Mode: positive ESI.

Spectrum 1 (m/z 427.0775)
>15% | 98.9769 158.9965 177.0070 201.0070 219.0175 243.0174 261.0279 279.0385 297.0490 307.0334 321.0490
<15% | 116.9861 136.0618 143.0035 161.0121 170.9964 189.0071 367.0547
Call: Formula candidates: C12H21N4O9P2+ (score 0.12, explains 100%). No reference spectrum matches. tR 20 s.

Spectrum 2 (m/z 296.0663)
>15% | 104.1074 [C5H14NO+] 130.1592 132.1021 [C6H14NO2+] 236.9925 [C5H11KO6P+ (C3H9N lost)] 296.0659 [C8H20KNO6P+ (precursor)]
<15% | 86.0979 [C5H12N+] 98.9196 105.1120 112.8961 114.8935 125.1077 131.1625 136.0622 177.0328 [C6H10O4P+] 198.8760 212.8520 256.9049 274.9160
Call: Likely Glycero-3-phosphocholine, C[N+](C)(C)CCOP(=O)([O-])OCC(O)CO or a close isomer (C8H20NO6P, [M+K]+). Estimated probability 0.74. tR 19 s.
Candidates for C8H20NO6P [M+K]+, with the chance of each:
  0.50 Glycero-3-phosphocholine, C[N+](C)(C)CCOP(=O)([O-])OCC(O)CO
  0.50 other

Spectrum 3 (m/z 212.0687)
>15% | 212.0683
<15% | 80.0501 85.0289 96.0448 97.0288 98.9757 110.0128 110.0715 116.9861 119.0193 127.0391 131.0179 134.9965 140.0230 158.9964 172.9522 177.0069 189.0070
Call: Best ion formula, uncertain: C8H15KNO3+. Another ion of the same compound would help confirm this. tR 20 s.

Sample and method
Species: Homo sapiens
Instrument: Q Exactive
Study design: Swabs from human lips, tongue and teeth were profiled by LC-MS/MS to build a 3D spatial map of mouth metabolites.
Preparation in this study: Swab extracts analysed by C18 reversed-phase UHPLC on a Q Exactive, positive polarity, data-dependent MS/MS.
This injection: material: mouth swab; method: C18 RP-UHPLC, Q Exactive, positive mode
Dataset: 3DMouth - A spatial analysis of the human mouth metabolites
